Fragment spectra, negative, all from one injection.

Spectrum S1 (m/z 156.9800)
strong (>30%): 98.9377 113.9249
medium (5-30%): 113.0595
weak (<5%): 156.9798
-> Likely inorganic or metal-containing ion. (p = 0.80). tR 23.4 min. Collision energy 21.5.

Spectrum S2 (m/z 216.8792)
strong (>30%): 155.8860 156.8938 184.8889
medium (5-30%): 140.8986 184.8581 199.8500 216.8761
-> Likely inorganic or metal-containing ion. (p = 0.80). tR 23.4 min. Collision energy 21.5.

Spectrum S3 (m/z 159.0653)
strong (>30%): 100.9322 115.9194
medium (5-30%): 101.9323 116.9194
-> Likely inorganic or metal-containing ion. (p = 0.80) The spectrum may be mixed. tR 23.4 min. Collision energy 21.5.

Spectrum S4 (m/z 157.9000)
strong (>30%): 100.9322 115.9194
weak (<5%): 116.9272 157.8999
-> Likely inorganic or metal-containing ion. (p = 0.80). tR 23.4 min. Collision energy 21.5.

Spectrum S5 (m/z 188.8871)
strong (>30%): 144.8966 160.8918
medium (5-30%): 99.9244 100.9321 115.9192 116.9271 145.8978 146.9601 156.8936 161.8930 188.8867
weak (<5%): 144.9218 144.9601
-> Likely inorganic or metal-containing ion. (p = 0.80). tR 23.4 min. Collision energy 21.5.

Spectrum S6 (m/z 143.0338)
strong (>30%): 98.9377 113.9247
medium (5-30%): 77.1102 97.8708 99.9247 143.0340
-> Likely inorganic or metal-containing ion. (p = 0.80) The spectrum may be mixed. tR 23.4 min. Collision energy 21.5.

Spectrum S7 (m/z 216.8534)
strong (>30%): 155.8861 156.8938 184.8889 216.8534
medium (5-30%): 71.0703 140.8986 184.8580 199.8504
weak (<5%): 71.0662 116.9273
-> Likely inorganic or metal-containing ion. (p = 0.80) The spectrum may be mixed. tR 23.4 min. Collision energy 21.5.

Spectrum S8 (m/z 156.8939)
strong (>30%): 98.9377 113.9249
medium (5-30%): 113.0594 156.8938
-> Likely inorganic or metal-containing ion. (p = 0.80) The spectrum may be mixed. tR 23.4 min. Collision energy 21.5.

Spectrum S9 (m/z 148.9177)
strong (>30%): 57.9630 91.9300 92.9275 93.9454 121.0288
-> Likely inorganic or metal-containing ion. A better scan would help confirm this. (p = 0.78). tR 23.4 min. Collision energy 21.5.

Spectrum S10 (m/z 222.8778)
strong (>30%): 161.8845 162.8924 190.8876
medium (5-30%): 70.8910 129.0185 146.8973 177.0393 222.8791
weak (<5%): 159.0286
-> Likely inorganic or metal-containing ion. (p = 0.80). tR 23.4 min. Collision energy 21.5.

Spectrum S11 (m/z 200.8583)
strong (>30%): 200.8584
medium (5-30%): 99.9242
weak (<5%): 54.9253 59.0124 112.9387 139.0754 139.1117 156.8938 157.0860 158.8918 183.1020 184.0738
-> Likely inorganic or metal-containing ion. (p = 0.80). tR 23.4 min. Collision energy 21.5.

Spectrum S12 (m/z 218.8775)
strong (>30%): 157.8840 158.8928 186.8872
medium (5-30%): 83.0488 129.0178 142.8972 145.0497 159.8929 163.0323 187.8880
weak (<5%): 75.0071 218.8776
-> Likely inorganic or metal-containing ion. (p = 0.80). tR 23.4 min. Collision energy 21.5.

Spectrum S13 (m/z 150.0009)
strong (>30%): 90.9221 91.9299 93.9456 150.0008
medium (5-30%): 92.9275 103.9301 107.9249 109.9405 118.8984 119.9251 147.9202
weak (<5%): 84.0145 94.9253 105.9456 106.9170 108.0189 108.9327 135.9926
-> Likely inorganic or metal-containing ion. (p = 0.80) The spectrum may be mixed. tR 23.4 min. Collision energy 21.5.

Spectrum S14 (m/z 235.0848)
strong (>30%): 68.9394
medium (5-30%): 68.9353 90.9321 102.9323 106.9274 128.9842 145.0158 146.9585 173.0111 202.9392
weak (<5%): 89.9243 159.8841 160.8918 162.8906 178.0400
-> Likely inorganic or metal-containing ion. A better scan would help confirm this. (p = 0.78). tR 23.4 min. Collision energy 21.5.

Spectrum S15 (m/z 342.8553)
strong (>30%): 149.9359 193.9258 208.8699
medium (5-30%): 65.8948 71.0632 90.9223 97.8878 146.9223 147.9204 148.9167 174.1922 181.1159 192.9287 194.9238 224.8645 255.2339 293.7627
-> Likely inorganic or metal-containing ion. (p = 0.80). tR 23.4 min. Collision energy 21.5.

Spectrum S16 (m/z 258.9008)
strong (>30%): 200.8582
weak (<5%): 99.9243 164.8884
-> Likely inorganic or metal-containing ion. A better scan would help confirm this. (p = 0.78). tR 23.5 min. Collision energy 21.5.

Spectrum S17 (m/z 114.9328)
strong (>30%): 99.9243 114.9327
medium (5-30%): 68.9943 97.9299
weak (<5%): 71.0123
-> Likely inorganic or metal-containing ion. A better scan would help confirm this. (p = 0.78). tR 23.5 min. Collision energy 21.5.

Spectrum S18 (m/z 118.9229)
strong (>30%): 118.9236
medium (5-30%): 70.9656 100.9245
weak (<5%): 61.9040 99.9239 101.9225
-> Likely inorganic or metal-containing ion. (p = 0.80) The spectrum may be mixed. tR 23.5 min. Collision energy 21.5.

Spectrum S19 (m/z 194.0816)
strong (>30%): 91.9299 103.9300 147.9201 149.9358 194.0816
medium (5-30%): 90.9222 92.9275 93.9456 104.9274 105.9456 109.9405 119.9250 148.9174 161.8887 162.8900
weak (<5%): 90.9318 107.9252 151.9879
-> Likely inorganic or metal-containing ion. (p = 0.80) The spectrum may be mixed. tR 23.5 min. Collision energy 21.5.

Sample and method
Organism or sample type: Solanum lycopersicum
Acquired on: Thermo Q Exactive Plus Orbitrap
Preparation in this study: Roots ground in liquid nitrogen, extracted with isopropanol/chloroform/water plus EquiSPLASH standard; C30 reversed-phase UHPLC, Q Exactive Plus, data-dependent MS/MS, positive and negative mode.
Run details: extract: isopropanol/chloroform/methanol lipid extraction; method: C30 reversed phase, negative mode; strain: Moneymaker; treatment: control (no waterlogging); material: roots
Project: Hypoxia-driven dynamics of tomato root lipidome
